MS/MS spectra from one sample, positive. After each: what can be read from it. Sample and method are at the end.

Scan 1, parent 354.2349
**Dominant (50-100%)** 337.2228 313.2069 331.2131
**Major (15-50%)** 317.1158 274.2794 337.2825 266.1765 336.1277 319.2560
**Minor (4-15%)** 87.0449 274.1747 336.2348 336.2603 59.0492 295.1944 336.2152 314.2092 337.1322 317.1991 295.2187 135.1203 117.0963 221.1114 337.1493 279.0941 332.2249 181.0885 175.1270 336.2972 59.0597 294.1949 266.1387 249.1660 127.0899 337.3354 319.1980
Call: Fragments with one fitting formula: 87.0449 C4H7O2+, 59.0597 C2H7N2+, 59.0492 C3H7O+. tR 2.3 min.

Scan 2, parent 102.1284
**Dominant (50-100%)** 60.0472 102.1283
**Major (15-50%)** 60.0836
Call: Best ion formula, uncertain: C6H16N+. Much of the strong signal is not assigned to this ion. tR 2.3 min.

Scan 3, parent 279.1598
**Dominant (50-100%)** 149.0230 [C8H5O3+]
**Major (15-50%)** 205.0861 [C12H13O3+]
**Minor (4-15%)** 279.1597 [C16H23O4+ precursor] 121.0285 [C7H5O2+]
Call: [M+H]+ of C16H22O4; a weak lead is Dibutyl phthalate, CCCCOC(=O)c1ccccc1C(=O)OCCCC or something close to it. Class: Benzene and substituted derivatives. tR 2.4 min.
Chance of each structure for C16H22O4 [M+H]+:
Dibutyl phthalate, CCCCOC(=O)c1ccccc1C(=O)OCCCC 41%
Octyl hydrogen phthalate, CCCCCCCCOC(=O)c1ccccc1C(=O)O 9%
Butyl isobutyl phthalate, CCCCOC(=O)c1ccccc1C(=O)OCC(C)C 7%
Diisobutyl phthalate, CC(C)COC(=O)c1ccccc1C(=O)OCC(C)C 6%
other 37%

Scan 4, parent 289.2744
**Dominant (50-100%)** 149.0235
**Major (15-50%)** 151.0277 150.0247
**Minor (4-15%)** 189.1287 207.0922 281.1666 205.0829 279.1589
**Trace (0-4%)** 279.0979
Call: Best ion formula, uncertain: C17H37O3+. This ion alone may not settle the call. tR 2.4 min.

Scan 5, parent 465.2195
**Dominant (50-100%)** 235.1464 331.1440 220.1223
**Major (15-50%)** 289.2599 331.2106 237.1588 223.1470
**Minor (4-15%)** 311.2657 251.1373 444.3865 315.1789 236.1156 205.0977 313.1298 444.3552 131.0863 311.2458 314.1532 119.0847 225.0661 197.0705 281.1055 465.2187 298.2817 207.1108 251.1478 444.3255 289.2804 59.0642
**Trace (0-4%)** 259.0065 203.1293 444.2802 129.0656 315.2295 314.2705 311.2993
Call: Fragments with one fitting formula: 131.0863 C10H11+, 119.0847 C9H11+. tR 2.4 min.

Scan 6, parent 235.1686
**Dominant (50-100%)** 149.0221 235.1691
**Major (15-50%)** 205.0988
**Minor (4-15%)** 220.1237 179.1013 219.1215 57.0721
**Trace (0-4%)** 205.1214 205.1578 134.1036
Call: Likely formula C15H22O2 ([M+H]+, ion C15H23O2+). Much of the strong signal is not assigned to this ion. tR 2.4 min.

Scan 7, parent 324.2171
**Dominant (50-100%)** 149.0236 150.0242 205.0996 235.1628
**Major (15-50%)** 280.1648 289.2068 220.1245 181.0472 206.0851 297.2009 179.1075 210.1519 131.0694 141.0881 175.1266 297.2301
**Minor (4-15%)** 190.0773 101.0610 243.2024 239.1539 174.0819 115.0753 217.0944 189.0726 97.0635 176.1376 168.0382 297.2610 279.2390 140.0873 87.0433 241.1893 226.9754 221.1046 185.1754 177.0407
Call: Best ion formula, uncertain: C18H30NO4+. Much of the strong signal is not assigned to this ion. tR 2.4 min.

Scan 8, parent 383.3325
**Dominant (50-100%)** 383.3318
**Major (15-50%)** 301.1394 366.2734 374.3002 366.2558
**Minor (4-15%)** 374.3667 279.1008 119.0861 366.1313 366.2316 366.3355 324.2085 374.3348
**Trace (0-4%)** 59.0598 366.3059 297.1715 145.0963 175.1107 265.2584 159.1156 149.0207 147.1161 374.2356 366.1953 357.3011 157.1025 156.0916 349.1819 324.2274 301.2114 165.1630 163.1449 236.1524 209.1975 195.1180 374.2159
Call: Fragments with one fitting formula: 165.1630 C12H21+, 147.1161 C11H15+, 145.0963 C6H13N2O2+, 119.0861 C9H11+, 59.0598 C2H7N2+. tR 2.4 min.

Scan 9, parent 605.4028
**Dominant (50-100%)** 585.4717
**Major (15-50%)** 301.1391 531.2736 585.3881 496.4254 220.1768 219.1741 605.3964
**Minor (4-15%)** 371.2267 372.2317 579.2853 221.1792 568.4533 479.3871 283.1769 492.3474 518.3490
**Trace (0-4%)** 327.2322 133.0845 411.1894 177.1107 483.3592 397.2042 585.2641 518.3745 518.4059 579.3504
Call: Best ion formula, uncertain: C30H62KO9+. This ion alone may not settle the call. Much of the strong signal is not assigned to this ion. tR 2.4 min.

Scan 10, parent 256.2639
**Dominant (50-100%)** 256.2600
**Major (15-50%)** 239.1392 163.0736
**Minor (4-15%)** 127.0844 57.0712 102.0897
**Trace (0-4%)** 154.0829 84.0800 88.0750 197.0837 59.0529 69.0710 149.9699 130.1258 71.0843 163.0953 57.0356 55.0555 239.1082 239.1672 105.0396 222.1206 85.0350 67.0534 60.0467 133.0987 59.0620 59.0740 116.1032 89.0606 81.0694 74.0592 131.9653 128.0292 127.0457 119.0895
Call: Fragments with one fitting formula: 88.0750 C4H10NO+, 84.0800 C5H10N+. tR 2.4 min.

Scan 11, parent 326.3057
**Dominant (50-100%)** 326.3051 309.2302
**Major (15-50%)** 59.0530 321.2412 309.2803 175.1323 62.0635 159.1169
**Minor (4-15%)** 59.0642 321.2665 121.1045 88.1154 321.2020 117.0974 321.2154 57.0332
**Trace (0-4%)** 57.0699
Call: Ion formula C20H40NO2+; adduct and structure open. tR 2.5 min.

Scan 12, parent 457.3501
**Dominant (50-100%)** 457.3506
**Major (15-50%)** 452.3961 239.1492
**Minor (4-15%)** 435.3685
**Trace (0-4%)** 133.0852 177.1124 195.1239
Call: Likely formula C24H50O6 ([M+Na]+, ion C24H50NaO6+). tR 2.5 min.

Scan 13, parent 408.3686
**Dominant (50-100%)** 195.1229 [C8H19O5+] 391.3430 [C22H47O5+]
**Major (15-50%)** 408.3699 [C22H50NO5+ precursor] 133.0862
**Minor (4-15%)** 89.0610 285.2213 175.1486 [C13H19+] 177.1118 161.0962
**Trace (0-4%)** 151.0962
Call: [M+NH4]+ of C22H46O5; a weak lead is 2-[2-[2-(2-tetradecoxyethoxy)ethoxy]ethoxy]ethanol, CCCCCCCCCCCCCCOCCOCCOCCOCCO or something close to it. Class: Organooxygen compounds. tR 2.6 min.
Chance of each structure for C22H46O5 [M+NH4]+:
2-[2-[2-(2-tetradecoxyethoxy)ethoxy]ethoxy]ethanol, CCCCCCCCCCCCCCOCCOCCOCCOCCO 50%
other 50%

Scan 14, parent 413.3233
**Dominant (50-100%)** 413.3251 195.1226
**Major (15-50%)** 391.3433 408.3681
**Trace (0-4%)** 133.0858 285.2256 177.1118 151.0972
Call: Ion formula C22H46NaO5+; adduct and structure open. This ion alone may not settle the call. tR 2.6 min.

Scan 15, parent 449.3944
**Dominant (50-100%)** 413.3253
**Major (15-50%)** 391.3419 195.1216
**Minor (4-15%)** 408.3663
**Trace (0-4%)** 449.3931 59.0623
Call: Ion formula C24H53N2O5+; adduct and structure open. This ion alone may not settle the call. Much of the strong signal is not assigned to this ion. tR 2.6 min.

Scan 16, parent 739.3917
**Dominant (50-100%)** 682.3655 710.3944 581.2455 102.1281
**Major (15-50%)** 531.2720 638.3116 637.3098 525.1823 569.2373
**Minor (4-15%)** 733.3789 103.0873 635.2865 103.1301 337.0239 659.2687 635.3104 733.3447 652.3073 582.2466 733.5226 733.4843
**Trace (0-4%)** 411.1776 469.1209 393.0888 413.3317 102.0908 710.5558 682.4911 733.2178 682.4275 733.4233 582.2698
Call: Fragments with one fitting formula: 103.0873 C4H11N2O+, 102.1281 C6H16N+. tR 2.6 min.

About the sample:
Sample origin: Mus musculus
Time: 1 year old
Material: retinal tissue
Genotype: Abca1/Abcg1 double knockout, cone specific
Study: Metabolomics Workbench ST000682 - GNPS - Retinal tissue knockout to study efflux of cholesterol (AGCA1/G1 double KO - TY and LysM cre) - part II
